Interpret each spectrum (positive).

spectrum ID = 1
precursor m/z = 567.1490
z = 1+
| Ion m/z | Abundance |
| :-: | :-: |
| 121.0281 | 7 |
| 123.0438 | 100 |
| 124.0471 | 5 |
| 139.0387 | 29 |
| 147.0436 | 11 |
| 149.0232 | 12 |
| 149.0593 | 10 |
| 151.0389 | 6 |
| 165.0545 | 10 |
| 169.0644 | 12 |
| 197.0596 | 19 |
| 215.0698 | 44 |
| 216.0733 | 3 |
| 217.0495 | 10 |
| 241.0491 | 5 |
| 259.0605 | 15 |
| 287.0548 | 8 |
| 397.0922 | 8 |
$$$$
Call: Tentative composition C29H27O12+. Elutes at 552 s.
Peak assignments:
- m/z 121.0281 C7H5O2+
- m/z 123.0438 C7H7O2+
- m/z 139.0387 C7H7O3+
- m/z 147.0436 C9H7O2+
- m/z 149.0232 C8H5O3+
- m/z 149.0593 C9H9O2+
- m/z 151.0389 C8H7O3+
- m/z 165.0545 C9H9O3+
- m/z 169.0644 C12H9O+
- m/z 197.0596 C13H9O2+
- m/z 215.0698 C13H11O3+
- m/z 217.0495 C12H9O4+
- m/z 241.0491 C14H9O4+
- m/z 259.0605 C14H11O5+
- m/z 287.0548 C15H11O6+
- m/z 397.0922 C21H17O8+

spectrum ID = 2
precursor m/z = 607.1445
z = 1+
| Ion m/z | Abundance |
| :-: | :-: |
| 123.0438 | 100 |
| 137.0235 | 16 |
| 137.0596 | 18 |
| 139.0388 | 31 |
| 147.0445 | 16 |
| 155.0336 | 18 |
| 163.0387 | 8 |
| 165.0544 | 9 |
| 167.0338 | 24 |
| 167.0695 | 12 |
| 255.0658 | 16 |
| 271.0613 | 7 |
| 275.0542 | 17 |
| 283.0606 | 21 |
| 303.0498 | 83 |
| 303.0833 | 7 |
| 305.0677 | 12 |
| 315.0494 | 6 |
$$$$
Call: Tentative composition C31H27O13+. Elutes at 553 s.
Peak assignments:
- m/z 123.0438 C7H7O2+
- m/z 137.0235 C7H5O3+
- m/z 137.0596 C8H9O2+
- m/z 139.0388 C7H7O3+
- m/z 147.0445 C9H7O2+
- m/z 155.0336 C7H7O4+
- m/z 163.0387 C9H7O3+
- m/z 165.0544 C9H9O3+
- m/z 167.0338 C8H7O4+
- m/z 167.0695 C9H11O3+
- m/z 255.0658 C15H11O4+
- m/z 275.0542 C14H11O6+
- m/z 283.0606 C16H11O5+
- m/z 303.0498 C15H11O7+
- m/z 315.0494 C16H11O7+

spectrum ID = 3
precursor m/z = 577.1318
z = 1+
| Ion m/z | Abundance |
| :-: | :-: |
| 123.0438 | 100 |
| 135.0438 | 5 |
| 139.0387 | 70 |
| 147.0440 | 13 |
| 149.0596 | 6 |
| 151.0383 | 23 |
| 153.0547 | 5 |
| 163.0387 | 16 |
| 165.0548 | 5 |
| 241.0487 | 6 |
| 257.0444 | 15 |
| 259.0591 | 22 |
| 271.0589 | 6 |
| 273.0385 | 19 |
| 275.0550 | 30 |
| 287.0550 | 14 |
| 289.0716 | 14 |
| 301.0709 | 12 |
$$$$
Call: Tentative composition C30H25O12+. Elutes at 554 s.
Peak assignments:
- m/z 123.0438 C7H7O2+
- m/z 135.0438 C8H7O2+
- m/z 139.0387 C7H7O3+
- m/z 147.0440 C9H7O2+
- m/z 149.0596 C9H9O2+
- m/z 151.0383 C8H7O3+
- m/z 153.0547 C8H9O3+
- m/z 163.0387 C9H7O3+
- m/z 165.0548 C9H9O3+
- m/z 241.0487 C14H9O4+
- m/z 257.0444 C14H9O5+
- m/z 259.0591 C14H11O5+
- m/z 271.0589 C15H11O5+
- m/z 273.0385 C14H9O6+
- m/z 275.0550 C14H11O6+
- m/z 287.0550 C15H11O6+
- m/z 301.0709 C16H13O6+

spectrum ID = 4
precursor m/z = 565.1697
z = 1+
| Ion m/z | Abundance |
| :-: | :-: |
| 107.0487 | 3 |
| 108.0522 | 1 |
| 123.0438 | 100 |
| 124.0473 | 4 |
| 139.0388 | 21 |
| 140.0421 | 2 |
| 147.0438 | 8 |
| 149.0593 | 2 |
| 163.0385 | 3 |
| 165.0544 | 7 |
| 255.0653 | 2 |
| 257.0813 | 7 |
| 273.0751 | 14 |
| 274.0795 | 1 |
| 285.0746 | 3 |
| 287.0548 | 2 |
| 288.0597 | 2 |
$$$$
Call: Tentative composition C30H29O11+. Elutes at 554 s.
Peak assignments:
- m/z 123.0438 C7H7O2+
- m/z 139.0388 C7H7O3+
- m/z 147.0438 C9H7O2+
- m/z 165.0544 C9H9O3+
- m/z 257.0813 C15H13O4+
- m/z 273.0751 C15H13O5+

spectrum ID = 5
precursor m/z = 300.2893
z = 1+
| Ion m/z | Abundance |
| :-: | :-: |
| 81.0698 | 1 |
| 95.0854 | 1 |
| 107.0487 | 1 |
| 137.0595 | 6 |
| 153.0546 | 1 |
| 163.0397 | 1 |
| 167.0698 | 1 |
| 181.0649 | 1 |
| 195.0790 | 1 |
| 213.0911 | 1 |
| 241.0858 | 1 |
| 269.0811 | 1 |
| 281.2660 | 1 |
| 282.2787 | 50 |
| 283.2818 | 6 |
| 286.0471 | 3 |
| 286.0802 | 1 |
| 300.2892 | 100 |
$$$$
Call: Likely formula C18H37NO2 ([M+H]+, ion C18H38NO2+). Elutes at 555 s.
Peak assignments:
- m/z 282.2787 C18H36NO+ (loss of H2O)
- m/z 300.2892 C18H38NO2+ (precursor)
Candidates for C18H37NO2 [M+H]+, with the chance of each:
- 3-dehydro-sphinganine, CCCCCCCCCCCCCCCC(=O)C(N)CO, p=15%
- other, p=85%

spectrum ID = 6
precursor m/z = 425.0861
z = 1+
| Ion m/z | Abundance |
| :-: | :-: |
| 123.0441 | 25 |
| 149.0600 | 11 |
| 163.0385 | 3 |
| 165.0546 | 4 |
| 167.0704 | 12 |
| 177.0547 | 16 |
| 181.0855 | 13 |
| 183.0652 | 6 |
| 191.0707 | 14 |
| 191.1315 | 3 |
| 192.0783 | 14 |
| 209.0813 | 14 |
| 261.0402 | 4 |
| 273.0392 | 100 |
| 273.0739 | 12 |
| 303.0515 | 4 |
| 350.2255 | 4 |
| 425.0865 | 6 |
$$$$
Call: Likely formula C22H16O9 ([M+H]+, ion C22H17O9+). Elutes at 556 s.
Peak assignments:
- m/z 123.0441 C7H7O2+
- m/z 149.0600 C9H9O2+
- m/z 177.0547 C10H9O3+
- m/z 191.0707 C11H11O3+
- m/z 273.0392 C14H9O6+
- m/z 425.0865 C22H17O9+ (precursor)
Candidates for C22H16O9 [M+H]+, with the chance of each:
- O=c1oc2cc(O)c3c(c2c2cc(O)c(O)cc12)OC(c1ccc(O)c(O)c1)C(O)C3, p=39%
- other, p=61%

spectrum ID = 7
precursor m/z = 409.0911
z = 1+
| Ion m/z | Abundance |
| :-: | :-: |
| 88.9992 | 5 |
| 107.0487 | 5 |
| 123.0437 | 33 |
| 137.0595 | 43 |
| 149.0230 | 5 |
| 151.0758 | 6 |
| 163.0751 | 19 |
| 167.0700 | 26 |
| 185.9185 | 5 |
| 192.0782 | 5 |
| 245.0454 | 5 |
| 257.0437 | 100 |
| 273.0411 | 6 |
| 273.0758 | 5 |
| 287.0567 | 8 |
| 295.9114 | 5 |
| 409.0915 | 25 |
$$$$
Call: Likely formula C22H16O8 ([M+H]+, ion C22H17O8+). Elutes at 557 s.
Peak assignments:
- m/z 107.0487 C7H7O+
- m/z 123.0437 C7H7O2+
- m/z 137.0595 C8H9O2+
- m/z 149.0230 C8H5O3+
- m/z 163.0751 C10H11O2+
- m/z 257.0437 C14H9O5+
- m/z 273.0758 C15H13O5+
- m/z 409.0915 C22H17O8+ (precursor)

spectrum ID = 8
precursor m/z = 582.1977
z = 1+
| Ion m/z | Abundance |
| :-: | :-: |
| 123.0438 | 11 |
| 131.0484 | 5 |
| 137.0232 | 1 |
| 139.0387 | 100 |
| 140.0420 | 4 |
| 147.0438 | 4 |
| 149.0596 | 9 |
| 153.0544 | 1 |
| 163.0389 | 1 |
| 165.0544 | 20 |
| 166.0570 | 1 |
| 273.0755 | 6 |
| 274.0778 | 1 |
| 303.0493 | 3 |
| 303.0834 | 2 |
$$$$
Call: Low-mass fragments fit 139.0387 C7H7O3+, 123.0438 C7H7O2+. No confident formula. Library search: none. Elutes at 560 s.

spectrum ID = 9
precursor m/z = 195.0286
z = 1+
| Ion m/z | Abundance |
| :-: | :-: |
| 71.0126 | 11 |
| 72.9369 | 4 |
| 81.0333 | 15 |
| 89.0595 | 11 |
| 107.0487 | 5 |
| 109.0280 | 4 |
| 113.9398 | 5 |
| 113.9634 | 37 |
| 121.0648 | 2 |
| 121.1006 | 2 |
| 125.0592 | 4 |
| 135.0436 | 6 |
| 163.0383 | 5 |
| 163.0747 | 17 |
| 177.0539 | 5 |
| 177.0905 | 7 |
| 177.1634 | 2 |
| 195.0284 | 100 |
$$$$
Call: Tentative composition C9H7O5+. Elutes at 564 s.

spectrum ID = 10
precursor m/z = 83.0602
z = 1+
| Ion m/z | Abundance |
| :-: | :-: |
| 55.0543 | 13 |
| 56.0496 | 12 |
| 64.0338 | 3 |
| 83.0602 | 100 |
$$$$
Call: Likely formula C4H6N2 ([M+H]+, ion C4H7N2+). Elutes at 566 s.

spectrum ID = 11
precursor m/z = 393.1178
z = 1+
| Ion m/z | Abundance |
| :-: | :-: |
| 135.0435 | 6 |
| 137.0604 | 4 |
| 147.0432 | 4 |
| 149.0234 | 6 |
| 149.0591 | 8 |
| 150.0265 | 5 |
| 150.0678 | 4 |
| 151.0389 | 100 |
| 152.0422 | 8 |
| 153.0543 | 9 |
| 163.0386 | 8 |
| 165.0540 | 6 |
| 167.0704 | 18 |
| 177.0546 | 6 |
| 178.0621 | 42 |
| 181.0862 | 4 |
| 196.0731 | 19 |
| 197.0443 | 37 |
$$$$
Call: Likely formula C19H20O9 ([M+H]+, ion C19H21O9+). Elutes at 567 s.
Peak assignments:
- m/z 135.0435 C8H7O2+
- m/z 137.0604 C8H9O2+
- m/z 147.0432 C9H7O2+
- m/z 149.0234 C8H5O3+
- m/z 149.0591 C9H9O2+
- m/z 151.0389 C8H7O3+
- m/z 153.0543 C8H9O3+
- m/z 163.0386 C9H7O3+
- m/z 165.0540 C9H9O3+
- m/z 167.0704 C9H11O3+
- m/z 177.0546 C10H9O3+
- m/z 178.0621 C10H10O3+•
- m/z 181.0862 C10H13O3+
- m/z 196.0731 C10H12O4+•
- m/z 197.0443 C9H9O5+
Candidates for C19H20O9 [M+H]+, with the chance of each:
- COc1cc(C(=O)C(CO)Oc2c(OC)cc(C(=O)O)cc2OC)ccc1O (in silico), p=18%
- other, p=82%

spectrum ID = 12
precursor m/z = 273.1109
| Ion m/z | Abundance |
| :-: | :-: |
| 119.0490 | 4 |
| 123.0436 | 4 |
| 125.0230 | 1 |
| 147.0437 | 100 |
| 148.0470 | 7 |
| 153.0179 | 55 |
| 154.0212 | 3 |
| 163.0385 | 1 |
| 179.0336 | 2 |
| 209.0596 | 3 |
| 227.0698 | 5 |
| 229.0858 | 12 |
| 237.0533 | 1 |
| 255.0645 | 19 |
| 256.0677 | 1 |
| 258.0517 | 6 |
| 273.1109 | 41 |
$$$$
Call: Formula candidates: C16H17O4+ (71% of fragment height). The first would be C16H16O4 as [M+H]+. If C16H17O4+: main product ions: 229.0858 C14H13O3+, 227.0698 C14H11O3+, 153.0179 C7H5O4+, 147.0437 C9H7O2+, 119.0490 C8H7O+. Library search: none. Elutes at 568 s.

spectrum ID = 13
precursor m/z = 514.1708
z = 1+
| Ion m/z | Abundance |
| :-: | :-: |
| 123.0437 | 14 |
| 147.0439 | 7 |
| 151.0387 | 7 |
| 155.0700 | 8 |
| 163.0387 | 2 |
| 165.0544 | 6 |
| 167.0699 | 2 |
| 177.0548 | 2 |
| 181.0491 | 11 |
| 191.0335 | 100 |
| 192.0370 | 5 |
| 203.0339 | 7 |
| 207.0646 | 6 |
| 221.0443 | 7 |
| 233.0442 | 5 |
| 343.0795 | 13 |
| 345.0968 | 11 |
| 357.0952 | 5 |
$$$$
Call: Tentative composition C26H28NO10+. Elutes at 572 s.
Peak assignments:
- m/z 123.0437 C7H7O2+
- m/z 147.0439 C9H7O2+
- m/z 151.0387 C8H7O3+
- m/z 155.0700 C8H11O3+
- m/z 165.0544 C9H9O3+
- m/z 181.0491 C9H9O4+
- m/z 191.0335 C10H7O4+
- m/z 203.0339 C11H7O4+
- m/z 207.0646 C11H11O4+
- m/z 221.0443 C11H9O5+
- m/z 233.0442 C12H9O5+
- m/z 343.0795 C18H15O7+
- m/z 345.0968 C18H17O7+
- m/z 357.0952 C19H17O7+
Candidates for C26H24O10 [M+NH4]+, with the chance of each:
- COc1cc(C2CC(=O)Oc3cc(O)c4c(c32)OC(c2ccc(O)c(O)c2)C(O)C4)cc(OC)c1O, p=14%
- 4',3''-di-O-methylapocynin-B, COc1cc(C2CC(=O)Oc3cc(O)c4c(c32)OC(c2cc(O)c(OC)c(O)c2)C(O)C4)ccc1O, p=3%
- other, p=83%

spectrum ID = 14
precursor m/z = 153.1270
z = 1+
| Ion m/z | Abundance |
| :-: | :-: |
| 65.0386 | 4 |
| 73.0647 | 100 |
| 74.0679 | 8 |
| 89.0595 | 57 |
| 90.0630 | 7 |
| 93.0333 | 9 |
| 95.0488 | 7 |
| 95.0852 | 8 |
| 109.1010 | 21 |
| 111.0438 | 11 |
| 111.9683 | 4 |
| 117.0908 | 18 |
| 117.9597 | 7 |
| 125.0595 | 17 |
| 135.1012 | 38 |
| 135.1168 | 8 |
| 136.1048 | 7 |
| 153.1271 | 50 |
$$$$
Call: Likely formula C10H16O ([M+H]+, ion C10H17O+). Elutes at 575 s.

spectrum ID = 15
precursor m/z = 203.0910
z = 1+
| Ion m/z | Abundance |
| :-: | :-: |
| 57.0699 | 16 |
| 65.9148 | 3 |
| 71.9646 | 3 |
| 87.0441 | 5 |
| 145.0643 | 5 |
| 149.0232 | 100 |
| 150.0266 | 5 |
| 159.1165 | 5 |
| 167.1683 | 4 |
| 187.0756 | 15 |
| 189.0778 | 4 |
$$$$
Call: Low-mass fragments fit 87.0441 C4H7O2+, 57.0699 C4H9+. No confident formula. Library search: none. Elutes at 576 s.

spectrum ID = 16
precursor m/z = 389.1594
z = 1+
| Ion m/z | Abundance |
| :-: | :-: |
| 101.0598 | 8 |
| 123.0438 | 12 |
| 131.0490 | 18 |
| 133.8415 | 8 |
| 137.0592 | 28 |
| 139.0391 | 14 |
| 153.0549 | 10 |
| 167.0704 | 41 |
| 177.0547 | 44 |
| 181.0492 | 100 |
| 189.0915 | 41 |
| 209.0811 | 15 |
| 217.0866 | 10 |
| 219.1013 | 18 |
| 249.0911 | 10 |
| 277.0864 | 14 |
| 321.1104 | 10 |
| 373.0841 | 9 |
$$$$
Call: Tentative composition C21H25O7+. Elutes at 579 s.
Peak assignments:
- m/z 101.0598 C5H9O2+
- m/z 123.0438 C7H7O2+
- m/z 131.0490 C9H7O+
- m/z 137.0592 C8H9O2+
- m/z 139.0391 C7H7O3+
- m/z 153.0549 C8H9O3+
- m/z 167.0704 C9H11O3+
- m/z 177.0547 C10H9O3+
- m/z 181.0492 C9H9O4+
- m/z 189.0915 C12H13O2+
- m/z 209.0811 C11H13O4+
- m/z 219.1013 C13H15O3+
- m/z 277.0864 C18H13O3+
- m/z 321.1104 C20H17O4+ (loss of CH8O3)
Candidates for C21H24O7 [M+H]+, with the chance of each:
- Medioresil, COc1cc(C2OCC3C(c4cc(OC)c(O)c(OC)c4)OCC23)ccc1O, p=14%
- COc1cc(CC2COCC2C(=O)c2cc(OC)c(O)c(OC)c2)ccc1O (in silico), p=5%
- other, p=81%

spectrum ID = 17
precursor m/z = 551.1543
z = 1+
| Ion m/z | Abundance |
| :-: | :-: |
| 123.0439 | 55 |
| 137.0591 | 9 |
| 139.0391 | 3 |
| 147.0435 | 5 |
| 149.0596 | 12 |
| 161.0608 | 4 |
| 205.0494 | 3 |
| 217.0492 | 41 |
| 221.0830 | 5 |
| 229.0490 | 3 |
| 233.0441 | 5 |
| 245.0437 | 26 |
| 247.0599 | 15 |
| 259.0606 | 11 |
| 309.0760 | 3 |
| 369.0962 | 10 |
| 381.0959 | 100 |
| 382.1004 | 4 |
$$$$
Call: Tentative composition C29H27O11+. Elutes at 581 s.
Peak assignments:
- m/z 123.0439 C7H7O2+
- m/z 137.0591 C8H9O2+
- m/z 147.0435 C9H7O2+
- m/z 149.0596 C9H9O2+
- m/z 217.0492 C12H9O4+
- m/z 233.0441 C12H9O5+
- m/z 245.0437 C13H9O5+
- m/z 247.0599 C13H11O5+
- m/z 259.0606 C14H11O5+
- m/z 369.0962 C20H17O7+
- m/z 381.0959 C21H17O7+

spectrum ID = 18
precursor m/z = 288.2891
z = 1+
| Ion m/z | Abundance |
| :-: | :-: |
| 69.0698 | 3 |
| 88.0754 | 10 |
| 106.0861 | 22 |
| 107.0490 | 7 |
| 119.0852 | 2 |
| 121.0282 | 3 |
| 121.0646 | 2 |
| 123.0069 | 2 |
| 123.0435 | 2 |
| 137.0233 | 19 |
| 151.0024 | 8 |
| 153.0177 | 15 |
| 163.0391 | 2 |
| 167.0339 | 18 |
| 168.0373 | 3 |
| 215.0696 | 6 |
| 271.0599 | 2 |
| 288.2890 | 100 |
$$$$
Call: Tentative composition C17H38NO2+. Elutes at 583 s.

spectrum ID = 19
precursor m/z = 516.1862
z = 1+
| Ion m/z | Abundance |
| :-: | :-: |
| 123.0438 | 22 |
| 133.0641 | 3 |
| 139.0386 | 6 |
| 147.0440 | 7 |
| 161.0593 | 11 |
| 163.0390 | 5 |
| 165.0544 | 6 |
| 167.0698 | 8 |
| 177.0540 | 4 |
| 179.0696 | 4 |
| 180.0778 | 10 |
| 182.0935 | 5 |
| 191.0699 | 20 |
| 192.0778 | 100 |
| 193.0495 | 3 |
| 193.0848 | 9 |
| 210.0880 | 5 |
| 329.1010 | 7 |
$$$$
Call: Formula candidates: C26H30NO10+ (100% of fragment height); C27H34NO5S2+ (100% of fragment height). If C26H30NO10+: fragments: 329.1010 C18H17O6+, 193.0848 C11H13O3+, 191.0699 C11H11O3+, 179.0696 C10H11O3+, 167.0698 C9H11O3+, 165.0544 C9H9O3+, 163.0390 C9H7O3+, 161.0593 C10H9O2+, 147.0440 C9H7O2+, 139.0386 C7H7O3+, 123.0438 C7H7O2+. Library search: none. Elutes at 583 s.

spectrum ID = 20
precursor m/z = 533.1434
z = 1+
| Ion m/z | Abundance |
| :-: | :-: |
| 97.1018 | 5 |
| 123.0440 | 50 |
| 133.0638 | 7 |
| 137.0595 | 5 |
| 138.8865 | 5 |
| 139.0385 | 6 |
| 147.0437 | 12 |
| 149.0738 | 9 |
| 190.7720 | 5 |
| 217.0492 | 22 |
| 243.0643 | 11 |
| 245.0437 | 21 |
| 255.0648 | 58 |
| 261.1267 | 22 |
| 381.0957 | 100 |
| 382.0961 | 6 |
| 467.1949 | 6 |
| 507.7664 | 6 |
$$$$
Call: Tentative composition C29H25O10+. Elutes at 584 s.
Peak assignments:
- m/z 97.1018 C7H13+
- m/z 123.0440 C7H7O2+
- m/z 133.0638 C9H9O+
- m/z 137.0595 C8H9O2+
- m/z 139.0385 C7H7O3+
- m/z 147.0437 C9H7O2+
- m/z 217.0492 C12H9O4+
- m/z 243.0643 C14H11O4+
- m/z 245.0437 C13H9O5+
- m/z 255.0648 C15H11O4+
- m/z 261.1267 C19H17O+
- m/z 381.0957 C21H17O7+
Candidates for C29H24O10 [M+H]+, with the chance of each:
- jezonocinol A, Oc1cc(O)cc(C2c3c(cc(O)c4c3OC(c3ccc(O)c(O)c3)C(O)C4)OC2c2ccc(O)c(O)c2)c1, p=35%
- other, p=65%

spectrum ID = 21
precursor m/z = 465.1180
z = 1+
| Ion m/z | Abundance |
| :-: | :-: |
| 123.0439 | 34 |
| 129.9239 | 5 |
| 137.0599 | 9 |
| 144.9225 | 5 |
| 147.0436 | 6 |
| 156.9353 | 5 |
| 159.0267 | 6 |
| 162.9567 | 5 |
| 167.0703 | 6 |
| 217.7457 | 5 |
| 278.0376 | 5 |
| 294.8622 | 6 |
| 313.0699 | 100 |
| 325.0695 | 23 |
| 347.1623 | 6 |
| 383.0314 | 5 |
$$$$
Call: Likely formula C25H20O9 ([M+H]+, ion C25H21O9+). Elutes at 591 s.
Peak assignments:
- m/z 123.0439 C7H7O2+
- m/z 137.0599 C8H9O2+
- m/z 147.0436 C9H7O2+
- m/z 167.0703 C9H11O3+
- m/z 313.0699 C17H13O6+
- m/z 325.0695 C18H13O6+

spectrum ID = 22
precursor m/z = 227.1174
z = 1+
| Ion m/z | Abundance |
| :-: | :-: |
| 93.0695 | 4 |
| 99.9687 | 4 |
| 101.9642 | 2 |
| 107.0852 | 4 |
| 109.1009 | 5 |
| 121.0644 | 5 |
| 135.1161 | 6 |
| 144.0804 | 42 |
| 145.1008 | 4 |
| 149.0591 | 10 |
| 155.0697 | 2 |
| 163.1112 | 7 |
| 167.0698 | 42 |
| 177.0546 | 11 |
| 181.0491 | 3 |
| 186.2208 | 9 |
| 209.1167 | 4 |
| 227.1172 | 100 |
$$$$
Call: Tentative composition C14H15N2O+. Elutes at 591 s.

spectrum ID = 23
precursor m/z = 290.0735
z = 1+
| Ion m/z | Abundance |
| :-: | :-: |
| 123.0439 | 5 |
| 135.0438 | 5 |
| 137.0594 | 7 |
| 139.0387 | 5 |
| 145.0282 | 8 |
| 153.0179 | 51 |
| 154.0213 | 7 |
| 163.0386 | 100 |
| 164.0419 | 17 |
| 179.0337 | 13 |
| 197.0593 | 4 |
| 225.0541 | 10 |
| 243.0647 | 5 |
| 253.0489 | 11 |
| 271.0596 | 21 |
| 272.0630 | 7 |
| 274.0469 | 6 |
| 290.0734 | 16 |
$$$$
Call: Tentative composition C15H13O6+. The selected precursor is its M+1 isotope peak. Elutes at 592 s.

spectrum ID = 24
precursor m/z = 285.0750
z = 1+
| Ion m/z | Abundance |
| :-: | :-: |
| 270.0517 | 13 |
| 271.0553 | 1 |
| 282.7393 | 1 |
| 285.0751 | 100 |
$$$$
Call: [M+H]+ of C16H12O5; a weak lead is Acacetin, COc1ccc(-c2cc(=O)c3c(O)cc(O)cc3o2)cc1 or something close to it. Elutes at 593 s.
Peak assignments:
- m/z 270.0517 C15H10O5+•
- m/z 285.0751 C16H13O5+ (precursor)
Candidates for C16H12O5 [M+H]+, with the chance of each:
- Genkwanin, COc1cc(O)c2c(=O)cc(-c3ccc(O)cc3)oc2c1, p=30%
- Acacetin, COc1ccc(-c2cc(=O)c3c(O)cc(O)cc3o2)cc1, p=5%
- wogonin, COc1c(O)cc(O)c2c(=O)cc(-c3ccccc3)oc12, p=3%
- other, p=62%

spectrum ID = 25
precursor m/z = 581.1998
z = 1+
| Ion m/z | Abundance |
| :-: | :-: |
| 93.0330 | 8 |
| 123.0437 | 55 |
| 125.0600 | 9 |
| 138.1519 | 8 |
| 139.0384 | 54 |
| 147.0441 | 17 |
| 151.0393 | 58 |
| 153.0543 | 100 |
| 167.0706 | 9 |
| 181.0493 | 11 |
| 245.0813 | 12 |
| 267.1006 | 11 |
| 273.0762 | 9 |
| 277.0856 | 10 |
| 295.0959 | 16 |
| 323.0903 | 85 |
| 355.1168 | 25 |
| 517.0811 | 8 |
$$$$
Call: Tentative composition C31H33O11+. A better scan would help confirm this. Elutes at 597 s.
Peak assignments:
- m/z 93.0330 C6H5O+
- m/z 123.0437 C7H7O2+
- m/z 125.0600 C7H9O2+
- m/z 139.0384 C7H7O3+
- m/z 147.0441 C9H7O2+
- m/z 151.0393 C8H7O3+
- m/z 153.0543 C8H9O3+
- m/z 167.0706 C9H11O3+
- m/z 181.0493 C9H9O4+
- m/z 245.0813 C14H13O4+
- m/z 267.1006 C17H15O3+
- m/z 273.0762 C15H13O5+
- m/z 277.0856 C18H13O3+
- m/z 295.0959 C18H15O4+
- m/z 323.0903 C19H15O5+
- m/z 355.1168 C20H19O6+

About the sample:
Listed for the study as a whole: Aspergillaceae sp., Meruliaceae sp.
Instrument: Q Exactive Plus
Preparation in this study: Swabs extracted in ethanol, dried and reconstituted in 5% acetonitrile/water with 0.1% formic acid; wood shavings (20 mg) extracted in 50/50 methanol/water overnight; reversed-phase LC-MS/MS on Q Exactive Plus.
Extract: 50/50 methanol/water
Material: unwetted wood shavings
Data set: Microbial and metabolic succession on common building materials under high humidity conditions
